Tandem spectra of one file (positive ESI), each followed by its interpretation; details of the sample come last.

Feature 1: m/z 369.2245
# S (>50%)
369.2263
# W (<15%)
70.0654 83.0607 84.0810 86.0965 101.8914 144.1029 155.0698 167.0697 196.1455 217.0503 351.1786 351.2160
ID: Small ions: 86.0965 C5H12N+, 84.0810 C5H10N+, 83.0607 C4H7N2+, 70.0654 C4H8N+. Possible markers: 86.0965 (leucine or isoleucine immonium). Formula: undetermined. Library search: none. Eluted at 2.6 min.

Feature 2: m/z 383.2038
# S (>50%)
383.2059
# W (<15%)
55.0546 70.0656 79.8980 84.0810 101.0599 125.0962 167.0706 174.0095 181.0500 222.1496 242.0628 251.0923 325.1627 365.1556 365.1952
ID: Small ions: 125.0962 C8H13O+, 101.0599 C5H9O2+, 84.0810 C5H10N+, 70.0656 C4H8N+, 55.0546 C4H7+. Possible markers: 70.0656 (proline immonium). Formula: undetermined. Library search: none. Eluted at 2.6 min.

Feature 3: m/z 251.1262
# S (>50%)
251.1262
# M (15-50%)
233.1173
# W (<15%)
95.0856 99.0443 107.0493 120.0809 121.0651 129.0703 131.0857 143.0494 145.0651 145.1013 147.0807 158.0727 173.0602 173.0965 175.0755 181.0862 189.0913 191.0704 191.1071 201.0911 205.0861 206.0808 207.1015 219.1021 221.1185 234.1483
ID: Small ions: 145.1013 C11H13+, 131.0857 C10H11+, 121.0651 C8H9O+, 120.0809 C8H10N+, 107.0493 C7H7O+, 99.0443 C5H7O2+, 95.0856 C7H11+. Possible markers: 120.0809 (phenylalanine immonium). Formula: undetermined. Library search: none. Eluted at 2.6 min.

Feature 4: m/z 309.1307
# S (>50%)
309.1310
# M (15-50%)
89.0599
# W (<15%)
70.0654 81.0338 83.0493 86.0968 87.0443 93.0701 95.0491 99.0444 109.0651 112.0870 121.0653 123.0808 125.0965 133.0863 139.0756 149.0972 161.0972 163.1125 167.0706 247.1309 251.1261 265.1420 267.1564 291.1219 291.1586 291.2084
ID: Ranked ion formulas (unconfirmed): C12H17N6O4+ 0.74. The first would be C12H16N6O4 as [M+H]+. Assuming C12H17N6O4+: assigned ions: 265.1420 C11H17N6O2+, 251.1261 C10H15N6O2+, 247.1309 C11H15N6O+, 139.0756 C8H11O2+, 133.0863 C6H13O3+, 125.0965 C8H13O+, 123.0808 C8H11O+, 121.0653 C8H9O+, 112.0870 C5H10N3+, 109.0651 C7H9O+, 99.0444 C5H7O2+, 95.0491 C6H7O+, 93.0701 C7H9+, 89.0599 C4H9O2+, 87.0443 C4H7O2+, 86.0968 C5H12N+, 83.0493 C5H7O+, 81.0338 C5H5O+, 70.0654 C4H8N+. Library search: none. Eluted at 2.6 min.

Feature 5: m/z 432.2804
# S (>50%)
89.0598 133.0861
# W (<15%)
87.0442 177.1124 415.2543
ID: [M+NH4]+ of C18H38O10, probably Nonaethylene glycol, OCCOCCOCCOCCOCCOCCOCCOCCOCCO. Class: Organooxygen compounds. Eluted at 2.6 min.
Annotated peaks: 415.2543 = C18H39O10+ (loss of NH3) | 177.1124 = C8H17O4+ (piece *CCOCCOCCOCCO) | 133.0861 = C6H13O3+ (piece *CCOCCOCCO) | 89.0598 = C4H9O2+ (piece *CCOCCO) | 87.0442 = C4H7O2+
Chance of each structure for C18H38O10 [M+NH4]+: Nonaethylene glycol, OCCOCCOCCOCCOCCOCCOCCOCCOCCO (0.88) | not listed (0.12)

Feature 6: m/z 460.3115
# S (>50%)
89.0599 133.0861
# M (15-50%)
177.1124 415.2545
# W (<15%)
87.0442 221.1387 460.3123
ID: [M+NH4]+ of C20H42O10; best candidate, uncertain: PEG-10EO, CCOCCOCCOCCOCCOCCOCCOCCOCCOCCO. Class: Organooxygen compounds. Eluted at 2.6 min.
Annotated peaks: 460.3123 = C20H46NO10+ precursor | 415.2545 = C18H39O10+ (loss of C2H7N) | 177.1124 = C8H17O4+ | 133.0861 = C6H13O3+ | 89.0599 = C4H9O2+ | 87.0442 = C4H7O2+
Chance of each structure for C20H42O10 [M+NH4]+: PEG-10EO, CCOCCOCCOCCOCCOCCOCCOCCOCCOCCO (0.55) | not listed (0.45)

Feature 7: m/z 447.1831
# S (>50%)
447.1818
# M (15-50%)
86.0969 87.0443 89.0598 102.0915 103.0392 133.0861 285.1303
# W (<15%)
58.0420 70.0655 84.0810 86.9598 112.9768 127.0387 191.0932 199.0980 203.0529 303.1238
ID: Neutral losses: C6H10O5 to 285.1303. Small ions: 133.0861 C6H13O3+, 103.0392 C4H7O3+, 102.0915 C5H12NO+, 89.0598 C4H9O2+, 87.0443 C4H7O2+, 86.0969 C5H12N+, 84.0810 C5H10N+, 70.0655 C4H8N+. Possible markers: 133.0861 (polyethylene glycol unit), 89.0598 (polyethylene glycol unit), 86.0969 (leucine or isoleucine immonium). Formula: undetermined. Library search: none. Eluted at 2.6 min.

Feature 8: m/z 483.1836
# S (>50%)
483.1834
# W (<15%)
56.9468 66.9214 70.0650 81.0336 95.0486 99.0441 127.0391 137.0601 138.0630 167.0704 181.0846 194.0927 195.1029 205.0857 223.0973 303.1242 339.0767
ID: Small ions: 137.0601 C8H9O2+, 127.0391 C6H7O3+, 99.0441 C5H7O2+, 81.0336 C5H5O+, 70.0650 C4H8N+. Formula: undetermined. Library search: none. Eluted at 2.6 min.

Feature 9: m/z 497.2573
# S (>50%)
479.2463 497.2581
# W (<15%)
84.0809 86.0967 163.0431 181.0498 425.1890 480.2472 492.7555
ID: Tentatively OCCOCCOCCOCCOCCOOCCOCCOCCOCCOCCO or a related isomer (C20H42O12, [M+Na]+). Class: Organooxygen compounds. Another ion of the same compound would help confirm this. Eluted at 2.6 min.
Annotated peaks: 497.2581 = C20H42NaO12+ precursor | 479.2463 = C20H40NaO11+ (loss of H2O) | 181.0498 = C9H9O4+

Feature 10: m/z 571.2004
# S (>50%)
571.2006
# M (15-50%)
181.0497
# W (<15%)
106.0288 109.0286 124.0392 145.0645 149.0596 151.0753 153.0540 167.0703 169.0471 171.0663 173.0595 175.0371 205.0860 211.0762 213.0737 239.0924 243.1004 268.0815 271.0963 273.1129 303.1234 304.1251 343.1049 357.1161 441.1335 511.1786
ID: Ion C24H36NaO14+, likely [M+Na]+ of C24H36O14; structure open. Eluted at 2.6 min.
Annotated peaks: 571.2006 = C24H36NaO14+ precursor | 511.1786 = C22H32NaO12+ (loss of C2H4O2) | 357.1161 = C14H22NaO9+ | 303.1234 = C17H19O5+ | 273.1129 = C16H17O4+ | 239.0924 = C12H15O5+ | 213.0737 = C8H14NaO5+ | 181.0497 = C9H9O4+ | 175.0371 = C8H8NaO3+ | 173.0595 = C11H9O2+ | 169.0471 = C6H10NaO4+ | 167.0703 = C9H11O3+ | 151.0753 = C9H11O2+ | 149.0596 = C9H9O2+ | 109.0286 = C6H5O2+

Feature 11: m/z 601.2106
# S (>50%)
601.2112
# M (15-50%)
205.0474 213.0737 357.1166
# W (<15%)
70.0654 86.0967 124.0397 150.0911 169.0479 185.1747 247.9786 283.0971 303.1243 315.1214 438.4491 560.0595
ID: Small ions: 124.0397 C6H6NO2+, 86.0967 C5H12N+, 70.0654 C4H8N+. Formula: undetermined. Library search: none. Eluted at 2.6 min.

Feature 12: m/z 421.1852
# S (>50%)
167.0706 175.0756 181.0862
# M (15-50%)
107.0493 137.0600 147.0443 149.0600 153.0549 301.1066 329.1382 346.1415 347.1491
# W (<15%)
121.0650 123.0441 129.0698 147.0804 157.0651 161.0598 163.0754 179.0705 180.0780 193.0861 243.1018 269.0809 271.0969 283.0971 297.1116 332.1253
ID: Ion C22H29O8+, likely [M+H]+ of C22H28O8; structure open. Eluted at 2.7 min.
Annotated peaks: 347.1491 = C19H23O6+ (loss of C3H6O2) | 346.1415 = C19H22O6+• | 332.1253 = C18H20O6+• | 329.1382 = C19H21O5+ (loss of C3H8O3) | 301.1066 = C17H17O5+ (loss of C5H12O3) | 271.0969 = C16H15O4+ (loss of C6H14O4) | 243.1018 = C15H15O3+ (loss of C7H14O5) | 193.0861 = C11H13O3+ | 181.0862 = C10H13O3+ | 180.0780 = C10H12O3+• | 179.0705 = C10H11O3+ | 175.0756 = C11H11O2+ | 167.0706 = C9H11O3+ | 163.0754 = C10H11O2+ | 161.0598 = C10H9O2+ | 157.0651 = C11H9O+ | 153.0549 = C8H9O3+ | 149.0600 = C9H9O2+ | 147.0804 = C10H11O+ | 147.0443 = C9H7O2+ | 137.0600 = C8H9O2+ | 129.0698 = C10H9+ | 123.0441 = C7H7O2+ | 121.0650 = C8H9O+ | 107.0493 = C7H7O+

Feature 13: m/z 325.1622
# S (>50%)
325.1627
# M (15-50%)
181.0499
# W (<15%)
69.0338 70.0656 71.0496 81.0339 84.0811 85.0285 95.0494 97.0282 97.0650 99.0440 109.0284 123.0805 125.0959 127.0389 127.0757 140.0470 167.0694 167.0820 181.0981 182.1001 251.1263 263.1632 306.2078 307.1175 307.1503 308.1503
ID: Small ions: 167.0820 C8H11N2O2+, 127.0389 C6H7O3+, 123.0805 C8H11O+, 109.0284 C6H5O2+, 99.0440 C5H7O2+, 85.0285 C4H5O2+, 84.0811 C5H10N+, 81.0339 C5H5O+, 71.0496 C4H7O+, 70.0656 C4H8N+, 69.0338 C4H5O+. Formula: undetermined. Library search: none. Eluted at 2.7 min.

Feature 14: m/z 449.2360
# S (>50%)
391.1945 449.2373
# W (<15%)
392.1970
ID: Ion C19H38NaO10+, likely [M+Na]+ of C19H38O10; structure open. Another ion of the same compound would help confirm this. Eluted at 2.7 min.
Annotated peaks: 449.2373 = C19H38NaO10+ precursor | 391.1945 = C16H32NaO9+ (loss of C3H6O)

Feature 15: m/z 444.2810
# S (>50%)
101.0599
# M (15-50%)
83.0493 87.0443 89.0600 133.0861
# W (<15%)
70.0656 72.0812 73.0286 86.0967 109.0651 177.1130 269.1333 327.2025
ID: Ion C19H42NO10+, likely [M+NH4]+ of C19H38O10; structure open. Eluted at 2.7 min.
Annotated peaks: 327.2025 = C14H31O8+ (loss of C5H11NO2) | 177.1130 = C8H17O4+ | 133.0861 = C6H13O3+ | 109.0651 = C7H9O+ | 101.0599 = C5H9O2+ | 89.0600 = C4H9O2+ | 87.0443 = C4H7O2+ | 83.0493 = C5H7O+

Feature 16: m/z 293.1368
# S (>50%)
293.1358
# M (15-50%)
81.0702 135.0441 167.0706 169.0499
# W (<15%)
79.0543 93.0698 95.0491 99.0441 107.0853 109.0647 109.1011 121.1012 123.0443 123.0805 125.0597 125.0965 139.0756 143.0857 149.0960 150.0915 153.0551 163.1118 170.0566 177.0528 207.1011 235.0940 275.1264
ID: Tentative composition C14H22NaO5+. Another ion of the same compound would help confirm this. Eluted at 2.7 min.
Annotated peaks: 293.1358 = C14H22NaO5+ precursor | 275.1264 = C14H20NaO4+ (loss of H2O) | 235.0940 = C11H16NaO4+ (loss of C3H6O) | 207.1011 = C12H15O3+ (loss of C2H7NaO2) | 177.0528 = C8H10NaO3+ (loss of C6H12O2) | 169.0499 = C8H9O4+ (loss of C6H13NaO) | 167.0706 = C9H11O3+ (loss of C5H11NaO2) | 163.1118 = C11H15O+ (loss of C3H7NaO4) | 153.0551 = C8H9O3+ (loss of C6H13NaO2) | 149.0960 = C10H13O+ (loss of C4H9NaO4) | 143.0857 = C11H11+ (loss of C3H11NaO5) | 139.0756 = C8H11O2+ (loss of C6H11NaO3) | 135.0441 = C8H7O2+ (loss of C6H15NaO3) | 125.0965 = C8H13O+ (loss of C6H9NaO4) | 125.0597 = C7H9O2+ (loss of C7H13NaO3) | 123.0805 = C8H11O+ (loss of C6H11NaO4) | 123.0443 = C7H7O2+ (loss of C7H15NaO3) | 121.1012 = C9H13+ (loss of C5H9NaO5) | 109.1011 = C8H13+ (loss of C6H9NaO5) | 109.0647 = C7H9O+ (loss of C7H13NaO4) | 107.0853 = C8H11+ (loss of C6H11NaO5) | 99.0441 = C5H7O2+ (loss of C9H15NaO3) | 95.0491 = C6H7O+ (loss of C8H15NaO4) | 93.0698 = C7H9+ | 81.0702 = C6H9+ | 79.0543 = C6H7+

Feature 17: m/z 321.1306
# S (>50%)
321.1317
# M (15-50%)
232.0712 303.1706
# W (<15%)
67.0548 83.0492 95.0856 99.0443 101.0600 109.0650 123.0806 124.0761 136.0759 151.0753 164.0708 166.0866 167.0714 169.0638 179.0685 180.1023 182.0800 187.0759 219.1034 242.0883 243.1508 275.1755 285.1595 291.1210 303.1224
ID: Tentative composition C15H22NaO6+. Eluted at 2.7 min.

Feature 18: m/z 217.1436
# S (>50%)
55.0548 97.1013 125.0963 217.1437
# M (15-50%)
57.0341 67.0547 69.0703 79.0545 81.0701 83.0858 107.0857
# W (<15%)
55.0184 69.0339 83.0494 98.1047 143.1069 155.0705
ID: Tentatively the lipid MG 8:0;O (C11H22O5, [M+H-H2O]+). Eluted at 2.7 min.
Annotated peaks: 217.1437 = C11H21O4+ precursor | 155.0705 = C8H11O3+ (loss of C3H10O) | 143.1069 = C8H15O2+ (loss of C3H6O2) | 125.0963 = C8H13O+ (loss of C3H8O3) | 107.0857 = C8H11+ (loss of C3H10O4) | 97.1013 = C7H13+ (loss of C4H8O4) | 83.0858 = C6H11+ (loss of C5H10O4) | 83.0494 = C5H7O+ (loss of C6H14O3) | 81.0701 = C6H9+ (loss of C5H12O4) | 79.0545 = C6H7+ (loss of C5H14O4) | 69.0703 = C5H9+ (loss of C6H12O4) | 69.0339 = C4H5O+ (loss of C7H16O3) | 67.0547 = C5H7+ (loss of C6H14O4) | 57.0341 = C3H5O+ (loss of C8H16O3) | 55.0548 = C4H7+ (loss of C7H14O4) | 55.0184 = C3H3O+ (loss of C8H18O3)

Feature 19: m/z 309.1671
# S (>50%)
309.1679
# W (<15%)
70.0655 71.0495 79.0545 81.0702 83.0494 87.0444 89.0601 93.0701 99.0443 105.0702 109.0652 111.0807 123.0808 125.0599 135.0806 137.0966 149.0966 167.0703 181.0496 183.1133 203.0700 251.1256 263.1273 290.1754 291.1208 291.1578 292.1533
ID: Neutral losses: H2O to 291.1578. Small ions: 137.0966 C9H13O+, 125.0599 C7H9O2+, 123.0808 C8H11O+, 111.0807 C7H11O+, 109.0652 C7H9O+, 105.0702 C8H9+, 99.0443 C5H7O2+, 93.0701 C7H9+, 89.0601 C4H9O2+, 87.0444 C4H7O2+, 83.0494 C5H7O+, 81.0702 C6H9+, 79.0545 C6H7+, 71.0495 C4H7O+, 70.0655 C4H8N+. Possible markers: 89.0601 (polyethylene glycol unit), 70.0655 (proline immonium). Formula: undetermined. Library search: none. Eluted at 2.7 min.

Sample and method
Sample origin: Homo sapiens
Mass spectrometer: Q Exactive
Sample: method: C18 RP-UHPLC Q Exactive positive; extract: 50% ethanol; swab type: S2; material: feces
Study: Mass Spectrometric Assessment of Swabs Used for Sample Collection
Tags: Swab, metabolomics, GNPS, feces
